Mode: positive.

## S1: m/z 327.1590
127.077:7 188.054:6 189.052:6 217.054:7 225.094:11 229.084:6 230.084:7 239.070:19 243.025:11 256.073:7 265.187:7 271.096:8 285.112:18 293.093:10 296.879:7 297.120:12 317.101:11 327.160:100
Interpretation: Best ion formula, uncertain: C20H23O4+. Retention 5.5 min.

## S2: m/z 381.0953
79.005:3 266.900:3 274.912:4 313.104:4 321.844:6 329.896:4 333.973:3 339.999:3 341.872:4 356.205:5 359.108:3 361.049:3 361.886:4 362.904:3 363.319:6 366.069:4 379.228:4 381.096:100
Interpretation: Best ion formula, uncertain: C19H18NaO7+. A better scan would help confirm this. Retention 5.6 min.

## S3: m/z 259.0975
189.054:6[C11H9O3+ (loss of C4H6O)] 201.057:3[C12H9O3+ (loss of C3H6O)] 205.049:10[C11H9O4+ (loss of C4H6)] 213.055:3[C13H9O3+ (loss of C2H6O)] 216.929:5 217.048:5 226.052:4 227.071:10[C14H11O3+ (loss of CH4O)] 228.052:3 229.051:22[C13H9O4+ (loss of C2H6)] 230.061:7 234.941:7 241.088:3[C15H13O3+ (loss of H2O)] 244.074:8 252.949:8 253.948:3 254.956:3 259.096:100[C15H15O4+ (precursor)]
Interpretation: C15H15O4+; most likely C15H14O4 as [M+H]+. No structure assigned. Retention 5.6 min.
Candidates for C15H14O4 [M+H]+, with the chance of each: Ptaeroxylin, CC1=CCc2c(cc3oc(C)cc(=O)c3c2O)OC1 0.21; 5-Methoxyseselin, COc1cc2c(c3oc(=O)ccc13)C=CC(C)(C)O2 0.04; other 0.75

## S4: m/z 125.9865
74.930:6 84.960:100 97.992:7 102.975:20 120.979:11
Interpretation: Likely inorganic or metal-containing ion. Retention 5.7 min.

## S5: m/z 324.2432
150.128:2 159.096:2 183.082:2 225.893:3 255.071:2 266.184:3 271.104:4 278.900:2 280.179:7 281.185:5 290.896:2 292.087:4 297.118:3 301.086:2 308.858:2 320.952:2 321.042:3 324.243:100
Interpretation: Tentatively 4-[4-(diethylamino)benzenecarboximidoyl]-N,N-diethylaniline, CCN(CC)c1ccc(C(=N)c2ccc(N(CC)CC)cc2)cc1 (C21H29N3, [M+H]+). Retention 5.7 min.

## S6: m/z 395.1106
163.147:2 217.026:2 259.109:2[C17H16NaO+ (loss of C3H4O6)] 276.937:2 281.889:2 321.042:2 335.921:2 344.683:2 349.194:3 350.043:2 353.067:2[C17H14NaO7+ (loss of C3H6)] 365.063:29[C18H14NaO7+ (loss of C2H6)] 366.039:2 366.067:5 380.090:6 381.883:2 393.145:4 395.113:100[C20H20NaO7+ (precursor)]
Interpretation: C20H20NaO7+; most likely C20H20O7 as [M+Na]+. No structure assigned. Retention 5.7 min.

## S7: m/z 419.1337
133.090:5 222.076:5 283.092:5 328.055:8 331.053:5 331.350:5 348.868:5 355.390:5 361.091:21[C18H17O8+ (loss of C3H6O)] 362.087:6 374.063:5 386.107:13 389.086:66[C19H17O9+ (loss of C2H6)] 390.095:31 393.845:5 403.108:5 404.111:15 419.137:100[C21H23O9+ (precursor)]
Interpretation: C21H23O9+; most likely C21H22O9 as [M+H]+. No structure assigned. Likely class: Flavonoids. Retention 5.7 min.

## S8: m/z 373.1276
149.061:2[C9H9O2+] 183.032:3 211.025:5[C9H7O6+ (loss of C11H14O)] 222.160:3 271.061:6[C15H11O5+ (loss of C5H10O2)] 279.220:2 297.075:9[C17H13O5+ (loss of C3H8O2)] 325.041:2 327.156:3 328.068:2 329.881:5 334.368:3 343.084:41[C18H15O7+ (loss of C2H6)] 344.093:7 358.105:6 359.081:3 370.889:3 373.129:100[C20H21O7+ (precursor)]
Interpretation: Tentatively Tangeritin, COc1ccc(-c2cc(=O)c3c(OC)c(OC)c(OC)c(OC)c3o2)cc1 or a related isomer (C20H20O7, [M+H]+). Likely class: Flavonoids. Retention 5.7 min.
Candidates for C20H20O7 [M+H]+, with the chance of each: Tangeritin, COc1ccc(-c2cc(=O)c3c(OC)c(OC)c(OC)c(OC)c3o2)cc1 0.23; other 0.77

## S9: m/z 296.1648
77.109:8 103.052:12 105.068:10 121.067:14 131.050:99[C9H7O+ (loss of C10H15NO)] 132.057:12 135.055:11 135.080:62[C9H11O+ (loss of C10H11NO)] 155.031:11 161.014:9 166.124:33[C10H16NO+ (loss of C9H6O)] 167.071:9 234.938:8 235.118:12 267.939:11 271.990:9 279.227:10 296.163:100[C19H22NO2+ (precursor)]
Interpretation: C19H22NO2+; most likely C19H21NO2 as [M+H]+. No structure assigned. Likely class: Cinnamic acids and derivatives. Retention 5.7 min.
Candidates for C19H21NO2 [M+H]+, with the chance of each: Herclavine, COc1ccc(CCN(C)C(=O)C=Cc2ccccc2)cc1 0.38; CC(NC(=O)C=Cc1ccccc1)=C1C(=O)CC2C1C2(C)C 0.09; N-[3-(4-methoxyphenyl)propyl]-3-phenylprop-2-enamide, COc1ccc(CCCNC(=O)C=Cc2ccccc2)cc1 0.04; other 0.49

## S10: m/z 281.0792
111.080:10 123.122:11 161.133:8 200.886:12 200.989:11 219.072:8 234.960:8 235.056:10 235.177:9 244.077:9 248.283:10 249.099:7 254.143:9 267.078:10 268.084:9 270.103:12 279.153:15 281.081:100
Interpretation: Best ion formula, uncertain: C15H14NaO4+. A better scan would help confirm this. Retention 5.8 min.

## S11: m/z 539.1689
262.930:4 281.080:100 282.082:20 298.896:4 299.093:28[C17H15O5+] 300.095:9 395.484:6 418.831:4 433.937:6 451.494:4 498.454:6 498.502:20 499.038:4 501.813:4 507.502:30 508.000:4 510.001:8 519.028:6
Interpretation: Best ion formula, uncertain: C30H28NaO8+. Retention 5.8 min.

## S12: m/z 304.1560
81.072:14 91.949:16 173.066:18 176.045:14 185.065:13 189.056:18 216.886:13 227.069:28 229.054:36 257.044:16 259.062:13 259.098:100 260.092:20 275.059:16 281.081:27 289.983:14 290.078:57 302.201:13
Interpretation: Best ion formula, uncertain: C17H22NO4+. A better scan would help confirm this. Some main peaks are unassigned, so the spectrum may be mixed. Retention 5.8 min.

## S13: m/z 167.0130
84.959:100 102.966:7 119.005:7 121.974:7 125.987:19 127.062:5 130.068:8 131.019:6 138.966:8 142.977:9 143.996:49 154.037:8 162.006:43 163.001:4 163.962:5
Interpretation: Likely inorganic or metal-containing ion. Retention 5.8 min.

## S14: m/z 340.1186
158.996:2 228.071:2 236.082:2 247.044:2 264.071:3 282.076:5[C16H12NO4+ (loss of C3H6O)] 284.055:13[C15H10NO5+ (loss of C4H8)] 299.901:2 307.023:2 308.090:4[C18H14NO4+ (loss of CH4O)] 309.062:2 310.071:32[C17H12NO5+ (loss of C2H6)] 310.239:2 311.082:3 324.089:3[C18H14NO5+ (loss of CH4)] 327.082:2 338.097:5 340.119:100[C19H18NO5+ (precursor)]
Interpretation: C19H18NO5+; most likely C19H17NO5 as [M+H]+. No structure assigned. Retention 5.9 min.

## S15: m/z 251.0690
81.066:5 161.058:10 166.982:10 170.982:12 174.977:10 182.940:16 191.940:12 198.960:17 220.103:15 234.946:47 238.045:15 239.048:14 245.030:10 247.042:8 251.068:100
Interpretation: Best ion formula, uncertain: C14H12NaO3+. Another ion of the same compound would help confirm this. Retention 5.9 min.

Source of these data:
Source: Citrus sinensis
Acquired on: maXis 4G
Preparation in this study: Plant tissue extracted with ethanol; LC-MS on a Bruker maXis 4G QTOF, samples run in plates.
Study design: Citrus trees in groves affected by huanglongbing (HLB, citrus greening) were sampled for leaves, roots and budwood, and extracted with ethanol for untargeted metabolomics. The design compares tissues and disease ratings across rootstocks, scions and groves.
Hlb disease rating: 5
Health: Sick
Genotype: rootstock: Swingle
Material: Leaf
Strain: Hamlin
Title: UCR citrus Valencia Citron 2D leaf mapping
